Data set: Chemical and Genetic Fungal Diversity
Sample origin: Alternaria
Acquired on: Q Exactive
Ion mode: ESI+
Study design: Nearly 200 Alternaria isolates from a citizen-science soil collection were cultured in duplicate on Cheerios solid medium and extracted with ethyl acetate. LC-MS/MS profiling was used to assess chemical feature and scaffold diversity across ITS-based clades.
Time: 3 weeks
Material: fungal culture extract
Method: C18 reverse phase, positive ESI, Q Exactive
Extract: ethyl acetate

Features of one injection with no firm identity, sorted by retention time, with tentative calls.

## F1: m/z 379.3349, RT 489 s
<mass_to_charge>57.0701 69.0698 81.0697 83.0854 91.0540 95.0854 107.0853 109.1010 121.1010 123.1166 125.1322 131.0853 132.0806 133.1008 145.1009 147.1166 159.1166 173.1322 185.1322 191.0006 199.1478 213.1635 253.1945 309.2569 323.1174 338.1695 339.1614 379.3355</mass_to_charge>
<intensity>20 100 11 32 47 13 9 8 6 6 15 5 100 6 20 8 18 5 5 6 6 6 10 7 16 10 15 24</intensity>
<assignment>"C4H9+" "C5H9+" "C6H9+" "C6H11+" "C7H7+" "C7H11+" "C8H11+" "C8H13+" "C9H13+" "C9H15+" "C9H17+" "C10H11+" "" "C10H13+" "C11H13+" "C11H15+" "C12H15+" "C13H17+" "C14H17+ loss of C14H26" "" "C15H19+ loss of C13H24" "C16H21+ loss of C12H22" "C19H25+ loss of C9H18" "C23H33+ loss of C5H10" "" "" "" "C28H43+ (precursor)"</assignment>
Ion formula C28H43+; adduct and structure open. Class: Steroids and steroid derivatives.
Structure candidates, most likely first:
0.26 Ergosterol, CC(C)C(C)C=CC(C)C1CCC2C3=CC=C4CC(O)CCC4(C)C3CCC21C as [M+H-H2O]+
0.08 CC(C)C(C)C=CC(C)C1CCC2C3C(O)C=C4CC(O)CCC4(C)C3CCC12C as [M+H-2H2O]+
0.04 CC1=C(C=CC2=CCCC3(C)C2CCC3C(C)C=CC(C)C(C)C)CC(O)CC1 as [M+H-H2O]+
0.03 ergosta-7,22-diene-3beta,6beta-diol, CC(C)C(C)C=CC(C)C1CCC2C3=CC(O)C4CC(O)CCC4(C)C3CCC21C as [M+H-2H2O]+
0.59 not listed

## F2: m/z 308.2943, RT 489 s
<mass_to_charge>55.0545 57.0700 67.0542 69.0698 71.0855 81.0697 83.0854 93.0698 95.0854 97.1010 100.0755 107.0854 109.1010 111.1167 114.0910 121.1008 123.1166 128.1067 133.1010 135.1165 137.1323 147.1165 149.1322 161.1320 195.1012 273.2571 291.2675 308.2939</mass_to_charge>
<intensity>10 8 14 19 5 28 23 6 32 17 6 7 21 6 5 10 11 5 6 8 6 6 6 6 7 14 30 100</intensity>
<assignment>"C4H7+" "C4H9+" "C5H7+" "C5H9+" "C5H11+" "C6H9+" "C6H11+" "C7H9+" "C7H11+" "C7H13+" "C5H10NO+" "C8H11+" "C8H13+ loss of C12H25NO" "C8H15+ loss of C12H23NO" "C6H12NO+ loss of C14H26" "C9H13+ loss of C11H25NO" "C9H15+ loss of C11H23NO" "C7H14NO+ loss of C13H24" "C10H13+ loss of C10H25NO" "C10H15+ loss of C10H23NO" "C10H17+ loss of C10H21NO" "C11H15+ loss of C9H23NO" "C11H17+ loss of C9H21NO" "C12H17+ loss of C8H21NO" "" "C20H33+ loss of H2O + NH3" "C20H35O+ loss of NH3" "C20H38NO+ (precursor)"</assignment>
Likely formula C20H37NO ([M+H]+, ion C20H38NO+).

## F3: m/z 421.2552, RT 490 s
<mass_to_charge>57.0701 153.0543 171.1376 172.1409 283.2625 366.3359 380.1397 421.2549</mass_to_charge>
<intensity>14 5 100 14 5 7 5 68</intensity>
Fragments with one fitting formula: 171.1376 C10H19O2+, 57.0701 C4H9+.

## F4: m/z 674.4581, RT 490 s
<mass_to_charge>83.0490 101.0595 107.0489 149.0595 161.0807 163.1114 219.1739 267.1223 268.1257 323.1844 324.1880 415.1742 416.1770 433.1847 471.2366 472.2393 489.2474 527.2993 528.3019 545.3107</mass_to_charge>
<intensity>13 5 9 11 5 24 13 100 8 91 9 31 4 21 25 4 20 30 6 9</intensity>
<assignment>"C5H7O+" "C5H9O2+" "C7H7O+ hydroxybenzyl" "C9H9O2+" "C7H13O4+" "C11H15O+" "C15H23O+ (*Cc1cc(C(C)(C)C)c(O)c(C(C)(C)C)c1)" "C14H19O5+" "" "C18H27O5+" "" "" "" "C23H29O8+" "" "" "C27H37O8+ loss of C12H27N" "" "" "C31H45O8+ loss of C8H19N"</assignment>
[M+NH4]+ of C39H60O8, probably CC(C)(C)c1cc(CCC(=O)OCC(CO)(CO)COC(=O)CCc2cc(C(C)(C)C)c(O)c(C(C)(C)C)c2)cc(C(C)(C)C)c1O.
Structure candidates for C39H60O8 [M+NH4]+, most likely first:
0.76 CC(C)(C)c1cc(CCC(=O)OCC(CO)(CO)COC(=O)CCc2cc(C(C)(C)C)c(O)c(C(C)(C)C)c2)cc(C(C)(C)C)c1O
0.24 not listed

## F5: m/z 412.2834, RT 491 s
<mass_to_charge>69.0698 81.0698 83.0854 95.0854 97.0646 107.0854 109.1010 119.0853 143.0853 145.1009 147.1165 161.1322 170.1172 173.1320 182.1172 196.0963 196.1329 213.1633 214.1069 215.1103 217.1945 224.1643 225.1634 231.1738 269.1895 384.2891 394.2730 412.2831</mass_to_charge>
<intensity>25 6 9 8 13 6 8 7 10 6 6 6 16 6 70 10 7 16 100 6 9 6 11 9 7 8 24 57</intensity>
<assignment>"C5H9+" "C6H9+" "C6H11+" "C7H11+" "C6H9O+" "C8H11+" "C8H13+" "C9H11+" "C11H11+" "C11H13+" "C11H15+" "C12H17+" "C9H16NO2+" "C13H17+" "C10H16NO2+" "C10H14NO3+" "C11H18NO2+" "C16H21+ loss of C10H17NO3" "" "" "C16H25+ loss of C10H13NO3" "C13H22NO2+ loss of C13H16O" "C17H21+ loss of C9H17NO3" "C16H23O+ loss of C10H15NO2" "C19H25O+ loss of C7H13NO2" "C25H38NO2+ loss of CO" "C26H36NO2+ loss of H2O" "C26H38NO3+ (precursor)"</assignment>
Ion formula C26H38NO3+; adduct and structure open.

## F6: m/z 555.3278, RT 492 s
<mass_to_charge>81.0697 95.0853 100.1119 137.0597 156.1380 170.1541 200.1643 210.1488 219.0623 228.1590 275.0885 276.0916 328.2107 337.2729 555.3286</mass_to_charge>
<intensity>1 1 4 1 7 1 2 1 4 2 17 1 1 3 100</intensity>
Fragments with one fitting formula: 156.1380 C9H18NO+, 137.0597 C8H9O2+, 100.1119 C6H14N+.

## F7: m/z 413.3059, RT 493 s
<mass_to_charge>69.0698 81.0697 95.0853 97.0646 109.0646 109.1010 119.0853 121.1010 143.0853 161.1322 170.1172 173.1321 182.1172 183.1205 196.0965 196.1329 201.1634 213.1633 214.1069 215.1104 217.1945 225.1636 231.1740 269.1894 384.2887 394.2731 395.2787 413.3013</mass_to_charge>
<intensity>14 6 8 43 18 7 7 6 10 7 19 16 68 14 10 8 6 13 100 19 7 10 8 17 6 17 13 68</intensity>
Fragments with one fitting formula: 173.1321 C13H17+, 170.1172 C9H16NO2+, 161.1322 C12H17+, 143.0853 C11H11+, 121.1010 C9H13+, 119.0853 C9H11+, 109.1010 C8H13+, 109.0646 C7H9O+, 97.0646 C6H9O+, 95.0853 C7H11+, 81.0697 C6H9+, 69.0698 C5H9+.

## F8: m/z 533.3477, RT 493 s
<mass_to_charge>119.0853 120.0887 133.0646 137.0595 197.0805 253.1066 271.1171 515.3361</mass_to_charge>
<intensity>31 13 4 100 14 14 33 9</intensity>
<assignment>"C9H11+" "" "C9H9O+" "C8H9O2+" "C10H13O4+" "C13H17O5+" "C13H19O6+" "C31H47O6+ loss of H2O"</assignment>
Ion formula probably C31H49O7+.
Structure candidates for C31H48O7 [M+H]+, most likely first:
0.11 CCCCCC=CCC=CCCCCCCCC(=O)OCC(O)COC(=O)CCc1ccc(O)c(OC)c1 (in silico)
0.89 not listed

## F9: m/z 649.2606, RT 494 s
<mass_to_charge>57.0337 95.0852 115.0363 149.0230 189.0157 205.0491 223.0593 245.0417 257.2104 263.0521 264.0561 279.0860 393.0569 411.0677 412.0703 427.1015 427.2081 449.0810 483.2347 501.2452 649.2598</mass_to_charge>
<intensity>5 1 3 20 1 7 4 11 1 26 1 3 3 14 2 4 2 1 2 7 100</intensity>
<assignment>"C3H5O+" "C7H11+" "C3H8NaO3+" "C8H5O3+" "C8H6NaO4+" "C11H9O4+" "C11H11O5+" "C11H10NaO5+" "C15H29O3+" "C11H12NaO6+" "" "C14H15O6+" "C19H14NaO8+" "C19H16NaO9+" "" "C22H19O9+" "C23H32NaO6+" "" "C26H36NaO7+ loss of C8H6O4" "C26H38NaO8+ loss of C8H4O3" "C34H42NaO11+ (precursor)"</assignment>
Likely formula C34H42O11 ([M+Na]+, ion C34H42NaO11+).

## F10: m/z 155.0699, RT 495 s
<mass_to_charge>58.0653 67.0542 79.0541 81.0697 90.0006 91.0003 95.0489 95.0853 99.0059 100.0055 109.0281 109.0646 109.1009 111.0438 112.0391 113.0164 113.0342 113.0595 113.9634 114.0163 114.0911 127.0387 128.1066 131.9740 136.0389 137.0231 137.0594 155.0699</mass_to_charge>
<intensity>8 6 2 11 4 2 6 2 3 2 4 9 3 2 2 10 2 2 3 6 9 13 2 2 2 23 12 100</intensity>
Likely formula C8H10O3 ([M+H]+, ion C8H11O3+).

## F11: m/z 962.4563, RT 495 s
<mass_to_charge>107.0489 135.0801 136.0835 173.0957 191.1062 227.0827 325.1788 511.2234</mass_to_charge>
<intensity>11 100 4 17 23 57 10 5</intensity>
Fragments with one fitting formula: 135.0801 C9H11O+, 107.0489 C7H7O+.

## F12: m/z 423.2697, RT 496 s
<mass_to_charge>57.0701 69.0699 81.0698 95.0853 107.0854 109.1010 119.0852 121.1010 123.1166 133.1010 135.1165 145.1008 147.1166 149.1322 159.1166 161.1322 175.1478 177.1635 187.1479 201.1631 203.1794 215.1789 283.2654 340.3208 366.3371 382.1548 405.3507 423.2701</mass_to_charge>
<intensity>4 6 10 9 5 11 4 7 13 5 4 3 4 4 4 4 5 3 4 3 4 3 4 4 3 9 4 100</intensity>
Fragments with one fitting formula: 161.1322 C12H17+, 159.1166 C12H15+, 149.1322 C11H17+, 147.1166 C11H15+, 145.1008 C11H13+, 135.1165 C10H15+, 133.1010 C10H13+, 123.1166 C9H15+, 121.1010 C9H13+, 119.0852 C9H11+, 109.1010 C8H13+, 107.0854 C8H11+, 95.0853 C7H11+, 81.0698 C6H9+, 69.0699 C5H9+, 57.0701 C4H9+.

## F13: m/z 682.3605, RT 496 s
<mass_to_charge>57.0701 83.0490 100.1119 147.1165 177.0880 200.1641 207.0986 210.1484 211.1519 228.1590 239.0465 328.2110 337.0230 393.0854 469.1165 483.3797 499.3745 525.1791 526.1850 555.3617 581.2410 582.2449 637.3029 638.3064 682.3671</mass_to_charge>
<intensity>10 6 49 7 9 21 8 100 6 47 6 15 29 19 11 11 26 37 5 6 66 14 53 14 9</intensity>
Losses from the precursor: C2H7N to 637.3029. Fragments with one fitting formula: 147.1165 C11H15+, 100.1119 C6H14N+, 83.0490 C5H7O+, 57.0701 C4H9+.

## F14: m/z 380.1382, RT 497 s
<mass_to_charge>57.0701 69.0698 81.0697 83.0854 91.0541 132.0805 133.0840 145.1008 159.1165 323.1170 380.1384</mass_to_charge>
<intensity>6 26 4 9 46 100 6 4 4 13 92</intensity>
<assignment>"" "" "C6H9+" "" "C7H7+" "C9H10N+" "" "" "" "C22H15N2O+ loss of C2H3NO" "C24H18N3O2+ (precursor)"</assignment>
[M+H]+ of C24H17N3O2; best candidate, uncertain: Benzomalvin B, CN1C(=O)c2ccccc2-n2c(nc3ccccc3c2=O)C1=Cc1ccccc1. Class: Pyrimidodiazepines.
Structure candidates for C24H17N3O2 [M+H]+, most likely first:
0.70 Benzomalvin B, CN1C(=O)c2ccccc2-n2c(nc3ccccc3c2=O)C1=Cc1ccccc1
0.30 not listed

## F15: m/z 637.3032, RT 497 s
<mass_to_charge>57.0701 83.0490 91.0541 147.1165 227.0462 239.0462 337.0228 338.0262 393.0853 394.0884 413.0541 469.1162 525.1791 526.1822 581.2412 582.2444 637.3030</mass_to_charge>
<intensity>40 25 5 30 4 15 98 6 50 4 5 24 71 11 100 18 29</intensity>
<assignment>"C4H9+" "C5H7O+" "C7H7+" "C11H15+" "C10H12O4P+" "C11H12O4P+" "C11H15O8P2+" "" "C15H23O8P2+" "" "C17H19O8P2+" "C21H27O8P2+ loss of C12H24" "C25H35O8P2+ loss of C8H16" "" "C29H43O8P2+ loss of C4H8" "" "C33H51O8P2+ (precursor)"</assignment>
Ion formula probably C33H51O8P2+. Class: Organic phosphoric acids and derivatives.

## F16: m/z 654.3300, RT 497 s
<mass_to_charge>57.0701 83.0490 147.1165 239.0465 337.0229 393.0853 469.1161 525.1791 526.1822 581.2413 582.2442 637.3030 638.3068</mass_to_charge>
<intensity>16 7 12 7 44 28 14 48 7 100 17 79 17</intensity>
<assignment>"C4H9+" "C5H7O+" "C11H15+" "C11H12O4P+" "C11H15O8P2+" "C15H23O8P2+" "C21H27O8P2+ loss of C12H27N" "C25H35O8P2+ loss of C8H19N" "" "C29H43O8P2+ loss of C4H11N" "" "C33H51O8P2+ loss of NH3" ""</assignment>
[M+NH4]+ of C33H50O8P2; best candidate, uncertain: CC(C)(C)c1ccc(OP2(=O)OCC3(CO2)COP(=O)(Oc2ccc(C(C)(C)C)cc2C(C)(C)C)OC3)c(C(C)(C)C)c1. Class: Organic phosphoric acids and derivatives.
Structure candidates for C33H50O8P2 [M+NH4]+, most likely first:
0.65 CC(C)(C)c1ccc(OP2(=O)OCC3(CO2)COP(=O)(Oc2ccc(C(C)(C)C)cc2C(C)(C)C)OC3)c(C(C)(C)C)c1
0.35 not listed

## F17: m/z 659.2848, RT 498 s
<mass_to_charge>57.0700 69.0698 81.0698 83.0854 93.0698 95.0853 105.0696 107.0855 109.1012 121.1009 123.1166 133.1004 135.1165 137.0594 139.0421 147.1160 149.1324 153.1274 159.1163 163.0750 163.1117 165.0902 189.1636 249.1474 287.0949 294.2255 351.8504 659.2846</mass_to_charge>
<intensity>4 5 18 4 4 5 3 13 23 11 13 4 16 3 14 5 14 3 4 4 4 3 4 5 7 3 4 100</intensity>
<assignment>"C4H9+" "C5H9+" "C6H9+" "C6H11+" "C7H9+" "C7H11+" "C8H9+" "C8H11+" "C8H13+" "C9H13+" "C9H15+" "C10H13+" "C10H15+" "C8H9O2+" "" "C11H15+" "C11H17+" "C10H17O+" "C12H15+" "C10H11O2+" "C11H15O+" "C10H13O2+" "C14H21+" "C15H21O3+" "" "" "" "C33H50NaO8P2+ (precursor)"</assignment>
[M+Na]+ of C33H50O8P2; best candidate, uncertain: CC(C)(C)c1ccc(OP2(=O)OCC3(CO2)COP(=O)(Oc2ccc(C(C)(C)C)cc2C(C)(C)C)OC3)c(C(C)(C)C)c1. This ion alone may not settle the call.

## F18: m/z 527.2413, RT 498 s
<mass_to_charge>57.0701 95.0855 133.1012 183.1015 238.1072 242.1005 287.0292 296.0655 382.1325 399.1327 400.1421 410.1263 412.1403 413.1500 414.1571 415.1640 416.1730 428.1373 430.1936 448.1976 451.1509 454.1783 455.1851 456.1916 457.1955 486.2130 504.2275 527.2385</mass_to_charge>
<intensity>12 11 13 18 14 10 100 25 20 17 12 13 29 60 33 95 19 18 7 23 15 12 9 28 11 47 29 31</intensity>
Fragments with one fitting formula: 133.1012 C10H13+, 95.0855 C7H11+, 57.0701 C4H9+. Tentative formulas, best first: C25H39N2O8S+ 0.18.

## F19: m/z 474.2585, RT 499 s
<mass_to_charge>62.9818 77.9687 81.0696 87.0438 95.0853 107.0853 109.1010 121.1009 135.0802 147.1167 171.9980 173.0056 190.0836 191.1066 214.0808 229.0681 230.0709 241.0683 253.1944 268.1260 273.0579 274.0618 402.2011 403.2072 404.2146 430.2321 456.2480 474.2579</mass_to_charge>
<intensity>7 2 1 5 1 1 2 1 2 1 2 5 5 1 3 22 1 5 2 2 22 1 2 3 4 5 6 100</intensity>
Ion formula probably C21H42NNaO7P+. The call may need more than this one scan.
